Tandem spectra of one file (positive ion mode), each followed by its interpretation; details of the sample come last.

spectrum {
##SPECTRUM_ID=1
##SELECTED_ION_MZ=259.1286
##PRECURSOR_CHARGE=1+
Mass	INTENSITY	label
243.079	29
242.066	23
241.070	18
225.076	21
215.103	25	C9H15N2O4+ (loss of C2H4O)
214.144	20
214.107	19	C10H16NO4+ (loss of CH3NO)
207.066	18
201.079	21
196.061	23	C9H10NO4+ (loss of C2H9NO)
195.065	20	C10H11O4+ (loss of CH8N2O)
179.070	21	C10H11O3+ (loss of CH8N2O2)
157.133	25	C8H17N2O+
144.102	35	C7H14NO2+
130.086	23	C6H12NO2+
130.050	26	C5H8NO3+
128.071	18	C6H10NO2+
127.039	24	C6H7O3+
126.092	35	C7H12NO+
116.071	22	C5H10NO2+
115.050	20	C4H7N2O2+
115.039	20	C5H7O3+
113.034	24	C4H5N2O2+
111.044	45	C6H7O2+
101.060	18	C5H9O2+
99.044	29	C5H7O2+
97.029	23	C5H5O2+
86.096	58	C5H12N+
85.028	61	C4H5O2+
84.081	100	C5H10N+
84.045	23	C4H6NO+
83.049	19	C5H7O+
81.034	47	C5H5O+
71.049	20	C4H7O+
70.065	35	C4H8N+
69.034	22	C4H5O+
}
Tentative composition C11H19N2O5+. Estimated probability 0.86. RT = 0.5 min

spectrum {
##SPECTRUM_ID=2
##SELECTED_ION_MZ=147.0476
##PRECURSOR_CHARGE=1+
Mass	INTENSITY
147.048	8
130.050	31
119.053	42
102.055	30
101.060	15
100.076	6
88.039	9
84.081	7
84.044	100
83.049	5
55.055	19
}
Tentative composition C6H11O2S+. This spectrum alone may not be enough to confirm it. Some main peaks are unassigned, so the spectrum may be mixed. RT = 0.5 min

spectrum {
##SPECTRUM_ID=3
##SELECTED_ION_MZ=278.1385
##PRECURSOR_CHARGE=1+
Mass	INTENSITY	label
278.138	100	C15H20NO4+ precursor
261.082	1
260.149	2
260.128	5	C15H18NO3+ (loss of H2O)
260.078	10
242.139	1
236.113	1
232.083	8
217.070	1
214.144	2
204.088	2
201.091	5	C13H13O2+ (loss of C2H7NO2)
165.055	1	C9H9O3+
158.060	2	C10H8NO+
150.059	1
143.070	3	C7H11O3+
137.060	1	C8H9O2+
130.086	1	C6H12NO2+
127.039	1	C6H7O3+
123.044	1	C7H7O2+
116.071	2	C5H10NO2+
113.060	2	C6H9O2+
111.044	2	C6H7O2+
104.053	1
101.060	3	C5H9O2+
99.044	1	C5H7O2+
97.028	3	C5H5O2+
96.081	2	C6H10N+
87.044	1	C4H7O2+
85.028	3	C4H5O2+
84.081	2	C5H10N+
84.044	1	C4H6NO+
83.049	1	C5H7O+
81.034	13	C5H5O+
72.045	1	C3H6NO+
70.065	6	C4H8N+
}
C15H20NO4+; most likely C15H19NO4 as [M+H]+. No structure assigned. This scan alone may not settle the call. Estimated probability 0.73. RT = 0.5 min

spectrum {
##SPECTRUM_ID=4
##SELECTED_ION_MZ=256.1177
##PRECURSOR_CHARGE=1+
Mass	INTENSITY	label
256.118	100	C12H18NO5+ precursor
240.087	4	C11H14NO5+ (loss of CH4)
239.139	17
238.107	6	C12H16NO4+ (loss of H2O)
238.071	17
237.123	4
221.128	10
212.128	4	C11H18NO3+ (loss of CO2)
212.092	5	C10H14NO4+ (loss of C2H4O)
210.113	22	C11H16NO3+ (loss of CH2O2)
210.076	5	C10H12NO4+ (loss of C2H6O)
194.082	6	C10H12NO3+ (loss of C2H6O2)
192.066	30	C10H10NO3+ (loss of C2H8O2)
182.082	11	C9H12NO3+ (loss of C3H6O2)
166.087	5	C9H12NO2+ (loss of C3H6O3)
165.102	7
164.071	13	C9H10NO2+ (loss of C3H8O3)
142.050	4	C6H8NO3+
140.144	7	C9H18N+
140.071	11	C7H10NO2+
138.055	5	C7H8NO2+
136.076	5	C8H10NO+
126.055	29	C6H8NO2+
125.024	4	C6H5O3+
114.055	5	C5H8NO2+
112.087	8
111.044	4	C6H7O2+
101.060	4	C5H9O2+
100.076	4	C5H10NO+
87.044	5	C4H7O2+
85.065	15	C5H9O+
84.081	6	C5H10N+
84.044	7	C4H6NO+
81.034	6	C5H5O+
70.065	23	C4H8N+
67.055	4	C5H7+
}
C12H18NO5+; most likely C12H17NO5 as [M+H]+. No structure assigned. Estimated probability 0.76. RT = 0.6 min

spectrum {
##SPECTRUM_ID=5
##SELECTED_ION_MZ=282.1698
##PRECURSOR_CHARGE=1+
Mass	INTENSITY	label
282.170	100	C15H24NO4+ precursor
265.118	2
264.123	2
237.123	1
237.087	2
236.091	1
209.092	1
195.113	2
183.121	2
182.118	28	C10H16NO2+
181.097	2
166.086	1	C9H12NO2+
165.102	1
165.055	4	C9H9O3+
136.076	1
123.044	5	C7H7O2+
118.086	12
102.063	2
101.060	15	C5H9O2+
100.076	2
84.081	1
84.044	2
83.049	1	C5H7O+
81.034	1	C5H5O+
72.081	2
70.065	2
55.055	6	C4H7+
}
Tentative composition C15H24NO4+. This spectrum alone may not be enough to confirm it. Estimated probability 0.76. RT = 0.6 min

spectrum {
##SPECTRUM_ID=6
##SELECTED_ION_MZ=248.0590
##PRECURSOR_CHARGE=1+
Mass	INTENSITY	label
231.051	8
230.048	77	C9H12NO4S+ (loss of H2O)
224.927	13
221.092	7
212.092	7
206.103	10
204.102	9
203.119	6
202.054	10	C8H12NO3S+ (loss of CH2O2)
201.124	21
188.092	14	C8H14NO4+ (loss of COS)
185.046	6
184.097	8	C9H14NO3+ (loss of O2S)
184.043	87	C8H10NO2S+ (loss of CH2O2 + H2O)
176.107	12
167.070	7	C9H11O3+ (loss of H3NO2S)
162.055	8	C9H8NO2+ (loss of H6O3S)
158.027	16	C6H8NO2S+ (loss of C3H6O3)
142.086	15	C7H12NO2+
134.081	7	C5H12NO3+
132.102	9	C6H14NO2+
125.096	7	C8H13O+
124.087	8
120.081	7	C8H10N+
116.071	10	C5H10NO2+
104.053	100	C4H10NS+
101.060	9	C5H9O2+
98.060	9	C5H8NO+
88.039	8	C3H6NO2+
86.096	15	C5H12N+
84.081	10	C5H10N+
81.034	27	C5H5O+
72.081	11	C4H10N+
70.065	8	C4H8N+
61.011	11	C2H5S+
56.050	38	C3H6N+
}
C9H14NO5S+; most likely C9H13NO5S as [M+H]+. No structure assigned. Estimated probability 0.88. RT = 0.6 min.
Candidates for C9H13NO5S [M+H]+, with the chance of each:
- CSCCC(NC(=O)C=CC(=O)O)C(=O)O 33%
- C=C(C(=O)O)C(=O)NC(CCSC)C(=O)O (in silico) 4%
- other 63%

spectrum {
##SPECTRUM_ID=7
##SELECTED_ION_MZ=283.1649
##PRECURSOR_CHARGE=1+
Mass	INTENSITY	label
283.165	100	C14H23N2O4+ precursor
267.098	2
266.138	2	C14H20NO4+ (loss of NH3)
265.117	2
264.143	1
250.071	4
239.102	2	C11H15N2O4+ (loss of C3H8)
238.090	2
237.123	2	C12H17N2O3+ (loss of C2H6O)
237.087	9
232.061	2
225.087	2	C10H13N2O4+ (loss of C4H10)
223.144	1	C12H19N2O2+ (loss of C2H4O2)
223.108	2	C11H15N2O3+ (loss of C3H8O)
222.076	2
220.097	1	C12H14NO3+ (loss of C2H9NO)
209.092	5	C10H13N2O3+ (loss of C4H10O)
208.060	4
191.082	3
184.117	2
183.113	14	C9H15N2O2+
182.082	3	C9H12NO3+
180.065	3	C9H10NO3+
152.071	2	C8H10NO2+
141.066	2	C6H9N2O2+
134.097	3	C9H12N+
128.071	2	C6H10NO2+
122.060	1	C7H8NO+
110.060	3	C6H8NO+
101.060	6	C5H9O2+
84.081	3	C5H10N+
83.061	10	C4H7N2+
83.049	2	C5H7O+
81.034	2	C5H5O+
70.065	4	C4H8N+
55.055	4	C4H7+
}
Tentative composition C14H23N2O4+. Another ion of the same compound would help confirm this. Estimated probability 0.70. RT = 0.7 min

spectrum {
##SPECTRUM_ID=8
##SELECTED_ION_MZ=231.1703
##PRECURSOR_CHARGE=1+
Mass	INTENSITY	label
215.094	7
87.100	6
86.096	100	C5H12N+
69.070	5	C5H9+
}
[M+H]+ of C11H22N2O3; a weak lead is H-Ile-Val-OH, CCC(C)C(N)C(=O)NC(C(=O)O)C(C)C or something close to it. Likely class: Carboxylic acids and derivatives. Estimated probability 0.52. RT = 0.7 min.
Candidates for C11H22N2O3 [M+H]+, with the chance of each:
- H-Ile-Val-OH, CCC(C)C(N)C(=O)NC(C(=O)O)C(C)C 52%
- Leucylvaline, CC(C)CC(N)C(=O)NC(C(=O)O)C(C)C 6%
- other 42%

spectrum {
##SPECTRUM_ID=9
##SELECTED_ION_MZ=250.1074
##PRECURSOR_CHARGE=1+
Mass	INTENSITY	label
250.107	100	C13H16NO4+ precursor
244.291	3
235.144	3
234.112	9
233.128	7
233.092	5
232.097	8	C13H14NO3+ (loss of H2O)
215.092	3
206.118	5	C12H16NO2+ (loss of CO2)
206.081	9	C11H12NO3+ (loss of C2H4O)
204.102	6	C12H14NO2+ (loss of CH2O2)
197.081	3	C10H13O4+ (loss of C3H3N)
190.086	4	C11H12NO2+ (loss of C2H4O2)
189.102	3
180.102	5	C10H14NO2+ (loss of C3H2O2)
169.086	3	C9H13O3+ (loss of C4H3NO)
155.070	3	C8H11O3+ (loss of C5H5NO)
152.071	6	C8H10NO2+ (loss of C5H6O2)
149.108	6
137.046	13
133.077	3
127.039	3	C6H7O3+
114.066	12
113.060	6	C6H9O2+
101.060	8	C5H9O2+
99.044	3	C5H7O2+
95.049	3	C6H7O+
91.889	3
87.044	3	C4H7O2+
84.081	3	C5H10N+
81.034	4	C5H5O+
73.016	3
72.081	4	C4H10N+
71.050	4	C4H7O+
70.065	4	C4H8N+
55.055	4	C4H7+
}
Tentative composition C13H16NO4+. Estimated probability 0.53. RT = 0.7 min

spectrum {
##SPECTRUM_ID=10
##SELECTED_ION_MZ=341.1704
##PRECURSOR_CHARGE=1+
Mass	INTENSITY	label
341.170	100	C16H25N2O6+ precursor
313.877	3
296.195	4
295.164	9	C15H23N2O4+ (loss of CH2O2)
295.140	4
279.133	4	C14H19N2O4+ (loss of C2H6O2)
243.047	2
241.118	5	C11H17N2O4+
234.022	2
211.108	30	C10H15N2O3+
197.074	4
196.097	4	C10H14NO3+
195.113	3	C10H15N2O2+
184.108	7
156.077	2
133.065	2	C9H9O+
129.102	2	C6H13N2O+
118.086	6	C5H12NO2+
116.071	3	C5H10NO2+
112.059	4
111.055	44	C5H7N2O+
110.071	5
101.060	17	C5H9O2+
96.044	4	C5H6NO+
87.044	2	C4H7O2+
86.096	3	C5H12N+
85.065	6	C5H9O+
84.081	3	C5H10N+
84.045	4	C4H6NO+
83.049	5	C5H7O+
70.065	7	C4H8N+
66.024	2
55.055	7	C4H7+
}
Tentative composition C16H25N2O6+. Another ion of the same compound would help confirm this. Estimated probability 0.76. RT = 0.7 min

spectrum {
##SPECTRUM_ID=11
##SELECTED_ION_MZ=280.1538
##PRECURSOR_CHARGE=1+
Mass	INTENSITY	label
280.154	100	C15H22NO4+ precursor
264.097	5
263.139	6
262.107	7
254.306	3
248.137	3
236.091	3	C12H14NO4+ (loss of C3H8)
234.111	5
218.081	4	C12H12NO3+ (loss of C3H10O)
204.103	3
181.097	4
180.102	5	C10H14NO2+
164.070	9	C9H10NO2+
163.086	5
155.081	3
153.102	4
153.066	6
149.084	4	C9H11NO+•
146.093	3
136.062	4
130.086	5	C6H12NO2+
120.081	5	C8H10N+
111.044	3	C6H7O2+
110.060	4	C6H8NO+
107.073	3	C7H9N+•
101.060	9	C5H9O2+
91.888	7
87.044	3	C4H7O2+
84.081	5	C5H10N+
84.045	4	C4H6NO+
83.049	5	C5H7O+
81.034	4	C5H5O+
80.049	4	C5H6N+
70.065	4	C4H8N+
56.050	4	C3H6N+
55.055	6	C4H7+
}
Tentative composition C15H22NO4+. Estimated probability 0.61. RT = 0.8 min

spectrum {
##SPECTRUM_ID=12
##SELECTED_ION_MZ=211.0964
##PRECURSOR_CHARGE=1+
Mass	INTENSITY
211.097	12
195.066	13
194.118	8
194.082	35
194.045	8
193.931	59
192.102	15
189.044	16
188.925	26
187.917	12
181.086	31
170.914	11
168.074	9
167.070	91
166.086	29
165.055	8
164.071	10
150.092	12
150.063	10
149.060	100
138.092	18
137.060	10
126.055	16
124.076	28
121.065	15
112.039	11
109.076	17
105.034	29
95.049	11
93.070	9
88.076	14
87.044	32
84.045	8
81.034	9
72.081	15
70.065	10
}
C11H15O4+; most likely C11H14O4 as [M+H]+. No structure assigned. RT = 0.9 min

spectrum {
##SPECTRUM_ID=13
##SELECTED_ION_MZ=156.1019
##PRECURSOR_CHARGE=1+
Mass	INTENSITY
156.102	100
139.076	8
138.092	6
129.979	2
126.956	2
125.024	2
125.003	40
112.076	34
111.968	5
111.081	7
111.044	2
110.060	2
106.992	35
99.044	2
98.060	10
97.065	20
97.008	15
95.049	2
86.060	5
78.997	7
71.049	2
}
Composition C8H14NO2+; not identified further. RT = 0.9 min

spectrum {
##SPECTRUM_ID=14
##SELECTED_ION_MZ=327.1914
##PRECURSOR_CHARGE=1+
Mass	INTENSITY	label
327.191	100	C16H27N2O5+ precursor
310.091	3
267.170	2	C14H23N2O3+ (loss of C2H4O2)
264.872	3
227.139	7	C11H19N2O3+
226.131	4	C11H18N2O3+•
217.783	2
209.128	11	C11H17N2O2+
209.092	3	C10H13N2O3+
209.039	3
188.231	2
181.098	3	C9H13N2O2+
180.826	3
175.076	3	C11H11O2+
167.082	9	C8H11N2O2+
163.039	3	C9H7O3+
155.118	4	C8H15N2O+
140.071	3	C7H10NO2+
127.087	2	C6H11N2O+
112.076	6	C6H10NO+
111.044	3	C6H7O2+
109.076	5	C6H9N2+
101.060	6	C5H9O2+
86.060	5	C4H8NO+
84.081	5	C5H10N+
81.034	4	C5H5O+
72.081	2	C4H10N+
70.066	4	C4H8N+
70.001	2
56.050	2	C3H6N+
55.055	3	C4H7+
}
C16H27N2O5+; most likely C16H26N2O5 as [M+H]+. No structure assigned. Estimated probability 0.76. RT = 0.9 min.
Candidates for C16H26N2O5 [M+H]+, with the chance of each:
- CC(C)(C)OC(=O)N1CCCC(C(=O)N2CCCC2C(=O)O)C1 43%
- other 57%

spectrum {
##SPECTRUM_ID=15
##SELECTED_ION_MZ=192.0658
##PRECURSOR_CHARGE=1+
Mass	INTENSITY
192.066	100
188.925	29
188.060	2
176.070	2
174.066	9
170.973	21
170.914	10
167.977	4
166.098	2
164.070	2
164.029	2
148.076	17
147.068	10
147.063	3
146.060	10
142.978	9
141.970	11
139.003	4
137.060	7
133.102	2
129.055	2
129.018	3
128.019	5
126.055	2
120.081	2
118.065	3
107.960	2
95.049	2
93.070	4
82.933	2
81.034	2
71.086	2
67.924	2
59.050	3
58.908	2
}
Tentative composition C10H10NO3+. Possibly formed in the source. RT = 1.0 min

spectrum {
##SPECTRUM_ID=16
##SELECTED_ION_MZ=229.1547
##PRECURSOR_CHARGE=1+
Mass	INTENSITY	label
229.155	31	C11H21N2O3+ precursor
193.050	9
185.137	4
184.134	60	C10H18NO2+ (loss of CH3NO)
182.093	9
167.070	11
166.123	13	C10H16NO+ (loss of CH5NO2)
165.055	7
137.060	6	C8H9O2+ (loss of C3H12N2O)
117.074	5
116.071	100	C5H10NO2+
114.066	6
86.096	69	C5H12N+
72.081	7	C4H10N+
70.065	11	C4H8N+
}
C11H21N2O3+; most likely C11H20N2O3 as [M+H]+. No structure assigned. Estimated probability 0.89. RT = 1.0 min.
Candidates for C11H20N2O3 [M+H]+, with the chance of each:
- Leucylproline, CC(C)CC(N)C(=O)N1CCCC1C(=O)O 8%
- H-Ile-Pro-OH, CCC(C)C(N)C(=O)N1CCCC1C(=O)O 4%
- other 88%

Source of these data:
Species: Homo sapiens
MS platform: Q Exactive
Material: stool
Clinical group: schizophrenia
Method: positive mode, Q Exactive
Data set: Schizophrenia and aging study
Tags: Metabolomics, Stool, LC/MS
MassIVE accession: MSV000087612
